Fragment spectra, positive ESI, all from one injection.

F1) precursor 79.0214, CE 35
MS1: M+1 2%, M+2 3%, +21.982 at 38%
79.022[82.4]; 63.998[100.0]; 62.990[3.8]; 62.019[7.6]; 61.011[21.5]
[M+H]+ of C2H6OS, probably Dimethyl sulfoxide, C[S+](C)[O-]. A better scan would help confirm this. Elutes at 660 s.
Candidates for C2H6OS [M+H]+, with the chance of each: Dimethyl sulfoxide, C[S+](C)[O-] (84%); something else (16%)
Fragment ions: 61.011 C2H5S+ (H2O lost); 79.022 precursor

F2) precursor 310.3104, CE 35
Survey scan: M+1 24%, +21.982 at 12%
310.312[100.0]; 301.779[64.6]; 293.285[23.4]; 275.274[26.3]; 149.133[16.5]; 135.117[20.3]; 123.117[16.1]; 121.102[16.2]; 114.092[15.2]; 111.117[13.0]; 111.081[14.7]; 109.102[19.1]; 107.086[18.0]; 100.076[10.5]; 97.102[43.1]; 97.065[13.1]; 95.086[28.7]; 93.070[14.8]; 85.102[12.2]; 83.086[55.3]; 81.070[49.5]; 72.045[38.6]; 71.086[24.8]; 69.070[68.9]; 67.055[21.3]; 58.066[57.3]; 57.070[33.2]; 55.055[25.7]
Tentatively the lipid FA 20:1 amide (C20H39NO, [M+H]+). Elutes at 660 s.
Fragment ions: 55.055 C4H7+; 57.070 C4H9+; 58.066 C3H8N+; 67.055 C5H7+; 69.070 C5H9+; 71.086 C5H11+; 72.045 C3H6NO+; 81.070 C6H9+; 83.086 C6H11+; 85.102 C6H13+; 93.070 C7H9+; 95.086 C7H11+; 97.065 C6H9O+; 97.102 C7H13+; 100.076 C5H10NO+; 107.086 C8H11+; 109.102 C8H13+; 111.081 C7H11O+ (C13H29N lost); 111.117 C8H15+ (C12H25NO lost); 114.092 C6H12NO+ (C14H28 lost); 121.102 C9H13+ (C11H27NO lost); 123.117 C9H15+ (C11H25NO lost); 135.117 C10H15+ (C10H25NO lost); 149.133 C11H17+ (C9H23NO lost); 275.274 C20H35+ (H2O + NH3 lost); 293.285 C20H37O+ (NH3 lost); 310.312 precursor

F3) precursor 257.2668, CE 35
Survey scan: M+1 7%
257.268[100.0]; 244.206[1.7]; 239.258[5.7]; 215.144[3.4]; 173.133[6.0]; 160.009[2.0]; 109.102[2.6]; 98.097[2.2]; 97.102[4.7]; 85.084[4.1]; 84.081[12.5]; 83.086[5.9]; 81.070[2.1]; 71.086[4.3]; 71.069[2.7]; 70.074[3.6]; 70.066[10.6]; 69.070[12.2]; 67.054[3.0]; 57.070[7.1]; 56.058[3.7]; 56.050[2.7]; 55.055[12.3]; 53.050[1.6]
[M+H]+ of C16H33NO; a weak lead is N-tetradecylacetamide, CCCCCCCCCCCCCCNC(C)=O or something close to it. What was isolated is the M+1 isotope of that ion. Elutes at 661 s.

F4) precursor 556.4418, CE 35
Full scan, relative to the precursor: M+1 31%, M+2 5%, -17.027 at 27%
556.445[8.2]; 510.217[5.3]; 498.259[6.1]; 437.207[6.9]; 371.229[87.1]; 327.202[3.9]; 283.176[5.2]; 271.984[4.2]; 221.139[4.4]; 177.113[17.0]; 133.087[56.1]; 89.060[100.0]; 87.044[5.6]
Likely Octaethylene glycol monododecyl ether, CCCCCCCCCCCCOCCOCCOCCOCCOCCOCCOCCOCCO or a close isomer (C28H58O9, [M+NH4]+). Elutes at 662 s.
Candidates for C28H58O9 [M+NH4]+, with the chance of each: Octaethylene glycol monododecyl ether, CCCCCCCCCCCCOCCOCCOCCOCCOCCOCCOCCOCCO (73%); something else (27%)
Fragment ions: 87.044 C4H7O2+; 89.060 C4H9O2+; 133.087 C6H13O3+; 177.113 C8H17O4+; 221.139 C10H21O5+; 283.176 C12H27O7+; 371.229 C16H35O9+ (C12H27N lost); 556.445 precursor

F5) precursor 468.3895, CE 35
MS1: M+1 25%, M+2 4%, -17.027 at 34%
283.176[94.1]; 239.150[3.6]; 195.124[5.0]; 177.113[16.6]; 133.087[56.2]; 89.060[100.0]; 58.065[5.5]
C24H54NO7+; most likely C24H50O7 as [M+NH4]+. No structure assigned. Elutes at 662 s.
Candidates for C24H50O7 [M+NH4]+, with the chance of each: Hexaethylene glycol monododecyl ether, CCCCCCCCCCCCOCCOCCOCCOCCOCCOCCO (38%); CCCCCCCCCCC(C)OCCOCCOCCOCCOCCOCCO (in silico) (5%); something else (57%)
Fragment ions: 195.124 C8H19O5+; 283.176 C12H27O7+ (C12H27N lost)

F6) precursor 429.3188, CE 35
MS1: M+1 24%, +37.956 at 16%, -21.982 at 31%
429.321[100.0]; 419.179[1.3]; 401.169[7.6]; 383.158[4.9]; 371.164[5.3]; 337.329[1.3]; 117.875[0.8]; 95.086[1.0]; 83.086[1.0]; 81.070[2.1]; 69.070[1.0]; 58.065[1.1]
The ion is C22H46NaO6+. This ion alone may not settle the call. Elutes at 662 s.

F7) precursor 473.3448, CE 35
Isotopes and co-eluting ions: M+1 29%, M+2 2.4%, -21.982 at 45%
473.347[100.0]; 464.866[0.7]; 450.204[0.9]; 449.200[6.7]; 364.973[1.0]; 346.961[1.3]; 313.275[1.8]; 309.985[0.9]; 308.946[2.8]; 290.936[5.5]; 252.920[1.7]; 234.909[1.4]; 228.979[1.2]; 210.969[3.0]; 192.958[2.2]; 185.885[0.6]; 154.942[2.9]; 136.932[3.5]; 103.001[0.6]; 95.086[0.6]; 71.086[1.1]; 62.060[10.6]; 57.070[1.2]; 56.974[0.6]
Tentative composition C24H50NaO7+. This ion alone may not settle the call. Elutes at 662 s.

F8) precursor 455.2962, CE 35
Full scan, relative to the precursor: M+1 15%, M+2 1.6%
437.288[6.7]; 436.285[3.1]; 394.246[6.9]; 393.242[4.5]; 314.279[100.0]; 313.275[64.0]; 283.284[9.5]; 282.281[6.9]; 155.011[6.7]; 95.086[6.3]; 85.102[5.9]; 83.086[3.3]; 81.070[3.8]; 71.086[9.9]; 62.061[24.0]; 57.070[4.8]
The ion is C21H45NO7P+. What was isolated is the M+1 isotope of that ion. Elutes at 663 s.

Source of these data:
Species: Vibrio cholerae
Acquired on: Thermo Fusion Orbitrap
Genotype: wild type
Material: bacterial cells
Method: rp pos
Strain: N16961 background
Sample metadata: sample source: Bacterial origin
Project: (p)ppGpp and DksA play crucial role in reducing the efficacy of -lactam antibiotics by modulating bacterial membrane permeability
